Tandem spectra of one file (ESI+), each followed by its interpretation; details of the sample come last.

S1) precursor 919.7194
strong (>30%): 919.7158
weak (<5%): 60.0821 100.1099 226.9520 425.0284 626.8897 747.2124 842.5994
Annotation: Best ion formula, uncertain: C57H100KO6+. This ion alone may not settle the call.

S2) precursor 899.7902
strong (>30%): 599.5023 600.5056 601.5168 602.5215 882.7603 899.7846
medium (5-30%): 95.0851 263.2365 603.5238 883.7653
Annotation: The ion is C57H104NO6+. The selected precursor is its M+1 isotope peak.

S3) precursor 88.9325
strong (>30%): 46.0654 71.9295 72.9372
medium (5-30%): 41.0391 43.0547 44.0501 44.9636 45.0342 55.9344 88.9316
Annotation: Reads as iron adduct ion (FeHO2+). (p = 0.97).

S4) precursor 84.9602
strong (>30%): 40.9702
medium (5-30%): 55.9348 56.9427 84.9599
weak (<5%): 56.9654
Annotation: Reads as inorganic or metal-containing ion. (p = 0.80).

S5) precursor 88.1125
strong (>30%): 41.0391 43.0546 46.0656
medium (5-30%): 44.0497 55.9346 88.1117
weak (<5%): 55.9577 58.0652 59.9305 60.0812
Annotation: Likely formula C5H13N ([M+H]+, ion C5H14N+). Likely class: Organonitrogen compounds. (p = 0.89).
Fragment ions: 41.0391 C3H5+ (C2H9N lost) | 43.0546 C3H7+ (C2H7N lost) | 44.0497 C2H6N+ (C3H8 lost) | 46.0656 C2H8N+ (C3H6 lost) | 88.1117 C5H14N+ precursor
Candidates for C5H13N [M+H]+, with the chance of each: N-ethylpropan-1-amine, CCCNCC: 0.16 | N,N-dimethylpropan-1-amine, CCCN(C)C: 0.08 | N-ethylpropan-2-amine, CCNC(C)C: 0.04 | methanidyl-methyl-propan-2-ylazanium, [CH2-][NH+](C)C(C)C: 0.03 | something else: 0.69

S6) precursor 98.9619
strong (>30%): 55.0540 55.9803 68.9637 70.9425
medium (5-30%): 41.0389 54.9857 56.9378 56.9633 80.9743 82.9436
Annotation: Reads as inorganic or metal-containing ion. (p = 0.80).

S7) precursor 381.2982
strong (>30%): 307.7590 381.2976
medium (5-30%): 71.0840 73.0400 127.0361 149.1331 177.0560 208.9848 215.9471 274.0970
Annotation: Best ion formula, uncertain: C21H42NaO4+. The call may need more than this one scan.

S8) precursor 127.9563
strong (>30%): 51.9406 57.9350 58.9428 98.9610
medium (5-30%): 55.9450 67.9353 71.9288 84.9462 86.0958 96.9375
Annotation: Reads as inorganic or metal-containing ion. (p = 0.80).

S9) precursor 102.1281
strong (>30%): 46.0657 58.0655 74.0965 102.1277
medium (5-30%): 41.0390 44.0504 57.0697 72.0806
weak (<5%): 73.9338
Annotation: Likely Triethylamine, CCN(CC)CC (C6H15N, [M+H]+). (p = 0.80).
Fragment ions: 41.0390 C3H5+ (C3H11N lost) | 46.0657 C2H8N+ (C4H8 lost) | 57.0697 C4H9+ (C2H7N lost) | 58.0655 C3H8N+ (C3H8 lost) | 72.0806 C4H10N+ (C2H6 lost) | 74.0965 C4H12N+ (C2H4 lost) | 102.1277 C6H16N+ precursor
Candidates for C6H15N [M+H]+, with the chance of each: Triethylamine, CCN(CC)CC: 0.80 | something else: 0.20

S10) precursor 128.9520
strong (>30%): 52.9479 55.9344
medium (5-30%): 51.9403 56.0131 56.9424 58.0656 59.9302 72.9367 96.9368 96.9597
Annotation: Reads as inorganic or metal-containing ion. (p = 0.80).

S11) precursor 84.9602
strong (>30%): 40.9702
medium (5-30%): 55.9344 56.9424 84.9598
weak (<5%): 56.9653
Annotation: Reads as inorganic or metal-containing ion. (p = 0.80).

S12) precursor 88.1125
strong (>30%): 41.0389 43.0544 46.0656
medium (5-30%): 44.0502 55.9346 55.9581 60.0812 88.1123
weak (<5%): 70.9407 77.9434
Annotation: Likely formula C5H13N ([M+H]+, ion C5H14N+). (p = 0.89).
Fragment ions: 41.0389 C3H5+ (C2H9N lost) | 43.0544 C3H7+ (C2H7N lost) | 44.0502 C2H6N+ (C3H8 lost) | 46.0656 C2H8N+ (C3H6 lost) | 60.0812 C3H10N+ (C2H4 lost) | 88.1123 C5H14N+ precursor
Candidates for C5H13N [M+H]+, with the chance of each: N-ethylpropan-1-amine, CCCNCC: 0.16 | N,N-dimethylpropan-1-amine, CCCN(C)C: 0.08 | N-ethylpropan-2-amine, CCNC(C)C: 0.04 | methanidyl-methyl-propan-2-ylazanium, [CH2-][NH+](C)C(C)C: 0.03 | something else: 0.69

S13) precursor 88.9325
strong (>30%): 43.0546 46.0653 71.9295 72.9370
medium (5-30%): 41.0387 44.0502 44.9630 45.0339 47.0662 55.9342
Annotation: Reads as iron adduct ion (FeHO2+). (p = 0.97).

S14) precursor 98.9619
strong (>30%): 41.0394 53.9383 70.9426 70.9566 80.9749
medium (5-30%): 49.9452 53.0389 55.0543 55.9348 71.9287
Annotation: Reads as inorganic or metal-containing ion. (p = 0.80).

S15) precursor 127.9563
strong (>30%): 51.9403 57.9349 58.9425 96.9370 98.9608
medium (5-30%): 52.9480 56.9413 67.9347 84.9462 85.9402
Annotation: Reads as inorganic or metal-containing ion. (p = 0.80).

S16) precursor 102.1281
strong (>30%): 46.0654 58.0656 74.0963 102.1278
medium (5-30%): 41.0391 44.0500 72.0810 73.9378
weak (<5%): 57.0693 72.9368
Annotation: Likely Triethylamine, CCN(CC)CC (C6H15N, [M+H]+). (p = 0.80).
Fragment ions: 41.0391 C3H5+ (C3H11N lost) | 44.0500 C2H6N+ (C4H10 lost) | 46.0654 C2H8N+ (C4H8 lost) | 57.0693 C4H9+ (C2H7N lost) | 58.0656 C3H8N+ (C3H8 lost) | 72.0810 C4H10N+ (C2H6 lost) | 74.0963 C4H12N+ (C2H4 lost) | 102.1278 C6H16N+ precursor
Candidates for C6H15N [M+H]+, with the chance of each: Triethylamine, CCN(CC)CC: 0.80 | something else: 0.20

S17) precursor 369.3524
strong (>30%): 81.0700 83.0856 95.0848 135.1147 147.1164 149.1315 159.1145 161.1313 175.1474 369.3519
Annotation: The ion is C27H45+. (p = 1.00).
Fragment ions: 81.0700 C6H9+ | 83.0856 C6H11+ | 95.0848 C7H11+ | 147.1164 C11H15+ | 149.1315 C11H17+ | 175.1474 C13H19+ (C14H26 lost) | 369.3519 C27H45+ precursor
Candidates, with the chance of each: Cholestan-3-One, CC(C)CCCC(C)C1CCC2C3CCC4CC(=O)CCC4(C)C3CCC12C as [M+H-H2O]+: 0.18 | 5-beta-cholestan-3-beta,6-beta-diol, CC(C)CCCC(C)C1CCC2C3CC(O)C4CC(O)CCC4(C)C3CCC12C as [M+H-2H2O]+: 0.07 | 5beta-cholestane-3alpha,7alpha-diol, CC(C)CCCC(C)C1CCC2C3C(O)CC4CC(O)CCC4(C)C3CCC12C as [M+H-2H2O]+: 0.06 | 5alpha-Hydroxycholesterol, CC(C)CCCC(C)C1CCC2C3CCC4(O)CC(O)CCC4(C)C3CCC12C as [M+H-2H2O]+: 0.06 | CC(C)CCCC(C)C1CCC2C3CCC4CC(O)CC(O)C4(C)C3CCC12C as [M+H-2H2O]+: 0.05 | something else: 0.58

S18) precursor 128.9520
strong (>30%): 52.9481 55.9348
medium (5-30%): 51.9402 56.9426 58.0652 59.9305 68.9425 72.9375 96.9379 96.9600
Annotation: Reads as inorganic or metal-containing ion. (p = 0.80).

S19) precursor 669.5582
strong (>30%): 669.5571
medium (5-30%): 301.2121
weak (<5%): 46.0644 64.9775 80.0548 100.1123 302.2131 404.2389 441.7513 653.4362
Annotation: Best ion formula, uncertain: C45H74NaO2+. This scan alone may not settle the call.

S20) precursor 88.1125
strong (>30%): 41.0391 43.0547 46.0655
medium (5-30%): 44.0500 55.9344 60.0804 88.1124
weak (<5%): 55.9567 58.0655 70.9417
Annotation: Likely formula C5H13N ([M+H]+, ion C5H14N+). Likely class: Organonitrogen compounds. (p = 0.89).
Fragment ions: 41.0391 C3H5+ (C2H9N lost) | 43.0547 C3H7+ (C2H7N lost) | 44.0500 C2H6N+ (C3H8 lost) | 46.0655 C2H8N+ (C3H6 lost) | 58.0655 C3H8N+ (C2H6 lost) | 60.0804 C3H10N+ (C2H4 lost) | 88.1124 C5H14N+ precursor
Candidates for C5H13N [M+H]+, with the chance of each: N-ethylpropan-1-amine, CCCNCC: 0.16 | N,N-dimethylpropan-1-amine, CCCN(C)C: 0.08 | N-ethylpropan-2-amine, CCNC(C)C: 0.04 | methanidyl-methyl-propan-2-ylazanium, [CH2-][NH+](C)C(C)C: 0.03 | something else: 0.69

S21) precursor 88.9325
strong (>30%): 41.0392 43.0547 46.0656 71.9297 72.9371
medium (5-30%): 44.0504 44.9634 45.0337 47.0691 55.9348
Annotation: Reads as iron adduct ion (FeHO2+). (p = 0.97).

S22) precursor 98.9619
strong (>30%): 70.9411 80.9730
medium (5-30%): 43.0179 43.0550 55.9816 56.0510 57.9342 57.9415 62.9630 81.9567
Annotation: Reads as inorganic or metal-containing ion. This scan alone may not settle the call. (p = 0.78).

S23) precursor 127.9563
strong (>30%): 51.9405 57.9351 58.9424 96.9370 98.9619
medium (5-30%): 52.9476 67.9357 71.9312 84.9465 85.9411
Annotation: Reads as inorganic or metal-containing ion. (p = 0.80).

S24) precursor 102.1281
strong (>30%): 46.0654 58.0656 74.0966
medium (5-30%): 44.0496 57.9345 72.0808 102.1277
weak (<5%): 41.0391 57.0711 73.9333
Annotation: Likely Triethylamine, CCN(CC)CC (C6H15N, [M+H]+). (p = 0.80).
Fragment ions: 41.0391 C3H5+ (C3H11N lost) | 44.0496 C2H6N+ (C4H10 lost) | 46.0654 C2H8N+ (C4H8 lost) | 58.0656 C3H8N+ (C3H8 lost) | 72.0808 C4H10N+ (C2H6 lost) | 74.0966 C4H12N+ (C2H4 lost) | 102.1277 C6H16N+ precursor
Candidates for C6H15N [M+H]+, with the chance of each: Triethylamine, CCN(CC)CC: 0.80 | something else: 0.20

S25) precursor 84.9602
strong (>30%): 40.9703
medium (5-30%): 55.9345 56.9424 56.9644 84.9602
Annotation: Reads as inorganic or metal-containing ion. (p = 0.80).

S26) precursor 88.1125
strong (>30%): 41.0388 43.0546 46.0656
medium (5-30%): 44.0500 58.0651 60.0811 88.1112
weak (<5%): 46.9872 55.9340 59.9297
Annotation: Likely formula C5H13N ([M+H]+, ion C5H14N+). (p = 0.89).
Fragment ions: 41.0388 C3H5+ (C2H9N lost) | 43.0546 C3H7+ (C2H7N lost) | 44.0500 C2H6N+ (C3H8 lost) | 46.0656 C2H8N+ (C3H6 lost) | 58.0651 C3H8N+ (C2H6 lost) | 60.0811 C3H10N+ (C2H4 lost) | 88.1112 C5H14N+ precursor
Candidates for C5H13N [M+H]+, with the chance of each: N-ethylpropan-1-amine, CCCNCC: 0.16 | N,N-dimethylpropan-1-amine, CCCN(C)C: 0.08 | N-ethylpropan-2-amine, CCNC(C)C: 0.04 | methanidyl-methyl-propan-2-ylazanium, [CH2-][NH+](C)C(C)C: 0.03 | something else: 0.69

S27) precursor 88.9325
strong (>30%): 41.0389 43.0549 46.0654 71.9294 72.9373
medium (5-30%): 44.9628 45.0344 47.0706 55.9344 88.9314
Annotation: Reads as iron adduct ion (FeHO2+). (p = 0.97).

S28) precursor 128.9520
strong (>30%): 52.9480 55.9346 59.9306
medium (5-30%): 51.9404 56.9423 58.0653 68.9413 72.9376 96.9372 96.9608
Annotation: Reads as inorganic or metal-containing ion. (p = 0.80).

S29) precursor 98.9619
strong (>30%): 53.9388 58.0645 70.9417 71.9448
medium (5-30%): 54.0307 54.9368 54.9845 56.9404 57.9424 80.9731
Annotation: Reads as inorganic or metal-containing ion. (p = 0.80).

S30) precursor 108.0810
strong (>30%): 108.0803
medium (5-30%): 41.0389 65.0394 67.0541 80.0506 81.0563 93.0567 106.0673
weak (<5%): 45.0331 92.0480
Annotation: Best ion formula, uncertain: C7H10N+. The call may need more than this one scan. (p = 0.84).
Fragment ions: 41.0389 C3H5+ (C4H5N lost) | 65.0394 C5H5+ (C2H5N lost) | 67.0541 C5H7+ (C2H3N lost) | 93.0567 C6H7N+• | 108.0803 C7H10N+ precursor

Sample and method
Organism or sample type: Homo sapiens
Instrument: 6545 Q-TOF LC/MS
Dose: 05 uL injection
Dataset: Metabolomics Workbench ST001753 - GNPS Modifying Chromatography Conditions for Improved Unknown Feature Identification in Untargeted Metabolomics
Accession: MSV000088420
